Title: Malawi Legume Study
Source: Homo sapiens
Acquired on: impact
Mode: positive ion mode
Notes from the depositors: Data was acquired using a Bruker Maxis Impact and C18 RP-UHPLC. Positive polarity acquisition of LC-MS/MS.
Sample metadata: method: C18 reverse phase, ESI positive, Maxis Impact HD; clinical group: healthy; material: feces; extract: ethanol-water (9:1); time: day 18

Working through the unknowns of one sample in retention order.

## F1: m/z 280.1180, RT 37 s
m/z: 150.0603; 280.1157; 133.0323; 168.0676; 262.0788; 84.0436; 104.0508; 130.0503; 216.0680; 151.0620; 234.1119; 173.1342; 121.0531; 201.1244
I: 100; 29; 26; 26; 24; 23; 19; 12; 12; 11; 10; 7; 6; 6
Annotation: Best ion formula, uncertain: C14H18NO5+. Another ion of the same compound would help confirm this.

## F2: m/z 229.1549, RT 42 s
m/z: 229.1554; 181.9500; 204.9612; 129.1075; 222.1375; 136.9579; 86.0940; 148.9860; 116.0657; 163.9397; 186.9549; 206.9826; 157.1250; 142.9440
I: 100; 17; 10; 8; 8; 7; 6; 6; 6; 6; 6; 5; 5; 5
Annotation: Best ion formula, uncertain: C11H21N2O3+. This scan alone may not settle the call.

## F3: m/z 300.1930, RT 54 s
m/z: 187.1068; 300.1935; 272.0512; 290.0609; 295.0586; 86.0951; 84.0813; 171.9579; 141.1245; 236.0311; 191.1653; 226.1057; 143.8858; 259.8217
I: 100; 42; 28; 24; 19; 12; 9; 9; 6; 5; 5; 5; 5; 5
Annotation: Best ion formula, uncertain: C14H26N3O4+.

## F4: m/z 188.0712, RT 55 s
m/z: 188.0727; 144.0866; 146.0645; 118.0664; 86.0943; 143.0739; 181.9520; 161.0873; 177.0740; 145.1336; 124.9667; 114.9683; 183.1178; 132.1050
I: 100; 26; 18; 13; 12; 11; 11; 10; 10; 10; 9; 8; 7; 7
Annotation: Composition C11H10NO2+; not identified further.

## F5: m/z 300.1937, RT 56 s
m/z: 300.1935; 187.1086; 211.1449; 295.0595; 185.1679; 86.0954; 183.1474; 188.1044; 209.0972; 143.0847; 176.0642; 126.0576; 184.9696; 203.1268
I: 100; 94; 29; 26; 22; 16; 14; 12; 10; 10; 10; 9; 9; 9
ann: C14H26N3O4+ precursor; C8H15N2O3+; C11H19N2O2+; -; -; C5H12N+; -; C7H14N3O3+; -; C11H11+; -; -; -; -
Annotation: Best ion formula, uncertain: C14H26N3O4+.
Ranked candidates for C14H25N3O4 [M+H]+: 39% Ile-Pro-Ala, CCC(C)C(N)C(=O)N1CCCC1C(=O)NC(C)C(=O)O; 7% Leu-Pro-Ala, CC(C)CC(N)C(=O)N1CCCC1C(=O)NC(C)C(=O)O; 54% other

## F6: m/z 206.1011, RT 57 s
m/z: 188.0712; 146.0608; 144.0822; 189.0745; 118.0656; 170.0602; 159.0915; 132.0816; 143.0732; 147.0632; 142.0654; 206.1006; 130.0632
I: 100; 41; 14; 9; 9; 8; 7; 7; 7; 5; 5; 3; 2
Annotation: By mass alone: 144.0822 C10H10N+, 132.0816 C9H10N+. No formula scored well. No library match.

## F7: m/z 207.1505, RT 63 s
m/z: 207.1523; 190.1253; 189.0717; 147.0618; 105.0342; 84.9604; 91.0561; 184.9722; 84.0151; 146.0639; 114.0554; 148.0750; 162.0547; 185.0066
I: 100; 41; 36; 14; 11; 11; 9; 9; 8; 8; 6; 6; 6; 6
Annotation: Composition C12H19N2O+; not identified further. This scan alone may not settle the call.

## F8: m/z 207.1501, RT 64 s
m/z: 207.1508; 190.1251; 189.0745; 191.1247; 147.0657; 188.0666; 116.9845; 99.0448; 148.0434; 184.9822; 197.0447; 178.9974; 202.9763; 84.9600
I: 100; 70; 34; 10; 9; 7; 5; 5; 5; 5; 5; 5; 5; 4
ann: C12H19N2O+ precursor; C12H16NO+; -; -; -; -; -; -; -; -; -; -; -; -
Annotation: Likely formula C12H18N2O ([M+H]+, ion C12H19N2O+). This scan alone may not settle the call.

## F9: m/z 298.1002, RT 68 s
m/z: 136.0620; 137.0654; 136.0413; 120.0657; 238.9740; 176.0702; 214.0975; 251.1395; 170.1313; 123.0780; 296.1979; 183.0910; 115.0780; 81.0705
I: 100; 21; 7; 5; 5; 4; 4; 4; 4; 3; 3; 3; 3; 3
ann: C5H6N5+; -; C7H6NO2+; C4H10NO3+; -; -; -; -; -; -; -; -; -; -
Annotation: Tentatively 5'-methylthioadenosine, CSCC1OC(n2cnc3c(N)ncnc32)C(O)C1O or a related isomer (C11H15N5O3S, [M+H]+). This scan alone may not settle the call.
Ranked candidates for C11H15N5O3S [M+H]+: 21% 5'-methylthioadenosine, CSCC1OC(n2cnc3c(N)ncnc32)C(O)C1O; 7% CSC1C(O)C(CO)OC1n1cnc2c(N)ncnc21; 3% 2-(6-aminopurin-9-yl)-5-(2-sulfanylethyl)oxolane-3,4-diol, Nc1ncnc2c1ncn2C1OC(CCS)C(O)C1O; 69% other

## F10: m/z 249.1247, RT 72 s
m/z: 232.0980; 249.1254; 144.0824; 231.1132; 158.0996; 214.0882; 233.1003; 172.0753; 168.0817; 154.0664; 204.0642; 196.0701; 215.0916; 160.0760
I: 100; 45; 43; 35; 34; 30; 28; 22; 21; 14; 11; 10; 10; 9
ann: C13H14NO3+; C13H17N2O3+ precursor; C10H10N+; C13H15N2O2+; -; C13H12NO2+; -; C11H10NO+; C12H10N+; C11H8N+; -; -; -; C10H10NO+
Annotation: Likely formula C13H16N2O3 ([M+H]+, ion C13H17N2O3+).
Ranked candidates for C13H16N2O3 [M+H]+: 19% 2-amino-3-[2-(2-hydroxyethyl)-1H-indol-3-yl]propanoic acid, NC(Cc1c(CCO)[nH]c2ccccc12)C(=O)O; 3% NC(CC12OCCC1Nc1ccccc12)C(=O)O; 3% NC(CC12CCOC1Nc1ccccc12)C(=O)O; 75% other

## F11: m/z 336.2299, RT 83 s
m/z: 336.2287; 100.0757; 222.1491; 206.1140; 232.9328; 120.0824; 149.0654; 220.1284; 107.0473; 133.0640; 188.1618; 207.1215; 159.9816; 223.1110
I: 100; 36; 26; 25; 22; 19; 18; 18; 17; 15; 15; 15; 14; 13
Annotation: Best ion formula, uncertain: C18H30N3O3+. This scan alone may not settle the call.

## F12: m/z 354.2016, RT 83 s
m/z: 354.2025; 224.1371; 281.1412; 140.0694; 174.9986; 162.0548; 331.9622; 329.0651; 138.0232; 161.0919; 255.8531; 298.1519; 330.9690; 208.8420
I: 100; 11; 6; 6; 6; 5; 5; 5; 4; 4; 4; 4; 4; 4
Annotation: By mass alone: 161.0919 C6H13N2O3+. No formula scored well. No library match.

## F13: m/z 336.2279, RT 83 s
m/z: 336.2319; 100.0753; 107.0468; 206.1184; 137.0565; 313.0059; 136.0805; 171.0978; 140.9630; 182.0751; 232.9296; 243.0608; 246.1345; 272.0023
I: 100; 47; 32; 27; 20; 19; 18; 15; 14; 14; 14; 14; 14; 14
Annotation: Best ion formula, uncertain: C18H30N3O3+. This scan alone may not settle the call.

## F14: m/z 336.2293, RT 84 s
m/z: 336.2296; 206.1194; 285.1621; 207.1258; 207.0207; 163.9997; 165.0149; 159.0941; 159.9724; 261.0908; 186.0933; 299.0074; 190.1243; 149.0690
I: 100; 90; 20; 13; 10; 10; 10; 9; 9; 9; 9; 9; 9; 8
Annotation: Composition C18H30N3O3+; not identified further. This scan alone may not settle the call.

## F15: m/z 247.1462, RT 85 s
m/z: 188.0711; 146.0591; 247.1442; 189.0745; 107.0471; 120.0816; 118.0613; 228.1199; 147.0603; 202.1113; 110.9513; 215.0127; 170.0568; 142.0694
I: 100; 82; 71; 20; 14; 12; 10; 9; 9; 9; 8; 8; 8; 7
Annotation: Composition C14H19N2O2+; not identified further. This scan alone may not settle the call.
